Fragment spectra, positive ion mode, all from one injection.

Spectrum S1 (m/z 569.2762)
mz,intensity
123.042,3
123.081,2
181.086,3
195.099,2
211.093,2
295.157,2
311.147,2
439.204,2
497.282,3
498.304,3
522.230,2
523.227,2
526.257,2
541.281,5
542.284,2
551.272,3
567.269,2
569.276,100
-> Losses from the precursor: CO to 541.281. Ion formula probably C33H37N4O5+. Retention time: 398 s.
Possible structures for C33H36N4O5 [M+H]+ (probability): CCC1(C)C(=O)c2cc3[nH]c(cc4nc(c5c6[nH]c(cc1n2)c(C)c6C(=O)C5)C(CCC(=O)OC)C4C)c(C)c3CO: 0.08 | CCC1(C)C(=O)c2cc3[nH]c4c(c5nc(cc6[nH]c(cc1n2)c(CO)c6C)C(C)C5CCC(=O)OC)CC(=O)c4c3C: 0.06 | not listed: 0.86

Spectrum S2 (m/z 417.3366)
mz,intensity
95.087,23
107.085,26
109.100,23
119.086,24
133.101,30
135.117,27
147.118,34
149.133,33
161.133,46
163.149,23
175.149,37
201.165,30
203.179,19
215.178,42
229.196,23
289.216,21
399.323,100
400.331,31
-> Peaks explained: 175.149 C13H19+, 161.133 C12H17+, 147.118 C11H15+. The ion is C27H45O3+. Class: Steroids and steroid derivatives. Retention time: 410 s.

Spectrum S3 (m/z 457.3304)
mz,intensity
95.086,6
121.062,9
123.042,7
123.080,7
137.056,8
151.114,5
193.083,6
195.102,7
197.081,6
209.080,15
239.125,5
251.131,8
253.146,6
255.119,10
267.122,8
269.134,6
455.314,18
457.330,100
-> Ion formula probably C27H46NaO4+. This scan alone may not settle the call. Retention time: 411 s.

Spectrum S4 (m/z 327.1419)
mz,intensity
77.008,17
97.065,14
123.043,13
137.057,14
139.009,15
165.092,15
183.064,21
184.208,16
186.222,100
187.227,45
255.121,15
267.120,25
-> Losses from the precursor: C2H4O2 to 267.120. Ion formula probably C14H24NaO7+. This spectrum alone may not be enough to confirm it. Retention time: 439 s.

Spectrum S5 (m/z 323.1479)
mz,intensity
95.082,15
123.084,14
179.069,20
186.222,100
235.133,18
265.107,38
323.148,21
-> Ion formula probably C15H24NaO6+. This spectrum alone may not be enough to confirm it. Retention time: 440 s.

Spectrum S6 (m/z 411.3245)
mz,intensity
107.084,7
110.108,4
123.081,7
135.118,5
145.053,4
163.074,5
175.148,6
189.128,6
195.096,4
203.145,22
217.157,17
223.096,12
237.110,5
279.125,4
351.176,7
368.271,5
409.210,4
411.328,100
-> Ion formula probably C28H43O2+. This scan alone may not settle the call. Retention time: 440 s.

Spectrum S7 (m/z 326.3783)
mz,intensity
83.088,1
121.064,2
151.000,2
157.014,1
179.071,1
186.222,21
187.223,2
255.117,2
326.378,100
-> Tentatively Didecyl-dimethylammonium, CCCCCCCCCC[N+](C)(C)CCCCCCCCCC or a related isomer (C22H48N, [M]+). Class: Organonitrogen compounds. This scan alone may not settle the call. Retention time: 441 s.
Possible structures for C22H48N [M]+ (probability): Didecyl-dimethylammonium, CCCCCCCCCC[N+](C)(C)CCCCCCCCCC: 0.61 | not listed: 0.39

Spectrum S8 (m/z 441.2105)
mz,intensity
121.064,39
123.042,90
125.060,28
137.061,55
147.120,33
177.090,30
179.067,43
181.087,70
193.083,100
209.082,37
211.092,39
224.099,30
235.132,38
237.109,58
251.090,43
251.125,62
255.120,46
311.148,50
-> C20H34NaO9+; most likely C20H34O9 as [M+Na]+. No structure assigned. This scan alone may not settle the call. Retention time: 448 s.

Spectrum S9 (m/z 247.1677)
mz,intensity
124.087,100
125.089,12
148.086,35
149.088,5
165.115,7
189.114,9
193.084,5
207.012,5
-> Ion formula probably C12H19N6+. This scan alone may not settle the call. Retention time: 507 s.

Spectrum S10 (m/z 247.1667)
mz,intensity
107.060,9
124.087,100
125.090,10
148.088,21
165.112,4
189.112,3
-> Ion formula probably C12H19N6+. Retention time: 539 s.

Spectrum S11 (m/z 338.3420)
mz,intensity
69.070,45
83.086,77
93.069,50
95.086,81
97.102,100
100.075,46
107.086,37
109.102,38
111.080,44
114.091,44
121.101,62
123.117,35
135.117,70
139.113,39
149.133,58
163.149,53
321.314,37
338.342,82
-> C22H44NO+; most likely C22H43NO as [M+H]+. No structure assigned. Class: Fatty Acyls. Retention time: 541 s.

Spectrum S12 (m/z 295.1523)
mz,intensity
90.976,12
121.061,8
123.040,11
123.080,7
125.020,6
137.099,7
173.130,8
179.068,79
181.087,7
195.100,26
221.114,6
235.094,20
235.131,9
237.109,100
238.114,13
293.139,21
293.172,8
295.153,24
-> Ion formula probably C14H24NaO5+. Retention time: 562 s.

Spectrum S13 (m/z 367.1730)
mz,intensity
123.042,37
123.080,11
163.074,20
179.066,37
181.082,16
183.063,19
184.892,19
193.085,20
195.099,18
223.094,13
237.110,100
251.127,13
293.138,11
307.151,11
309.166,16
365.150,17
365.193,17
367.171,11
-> Losses from the precursor: C2H4O2 to 307.151. C17H28NaO7+; most likely C17H28O7 as [M+Na]+. No structure assigned. This scan alone may not settle the call. Retention time: 562 s.

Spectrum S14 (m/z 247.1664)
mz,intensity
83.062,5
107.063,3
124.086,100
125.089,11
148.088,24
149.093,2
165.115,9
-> Ion formula probably C12H19N6+. Retention time: 570 s.

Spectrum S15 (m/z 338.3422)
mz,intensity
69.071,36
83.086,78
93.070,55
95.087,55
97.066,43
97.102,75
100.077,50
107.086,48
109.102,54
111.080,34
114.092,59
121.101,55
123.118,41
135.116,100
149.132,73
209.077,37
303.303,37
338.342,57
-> C22H44NO+; most likely C22H43NO as [M+H]+. No structure assigned. Class: Fatty Acyls. Retention time: 574 s.

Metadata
Sample origin: Ceratotherium simum simum
Acquired on: maXis
Study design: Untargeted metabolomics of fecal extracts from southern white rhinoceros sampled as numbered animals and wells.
Run details: extract: methanol; material: feces; method: C18 RP-UHPLC, positive mode, Bruker maXis Impact
Data set: SD Zoo - TheWilds - Maxis
Keywords: Rhino, fecal
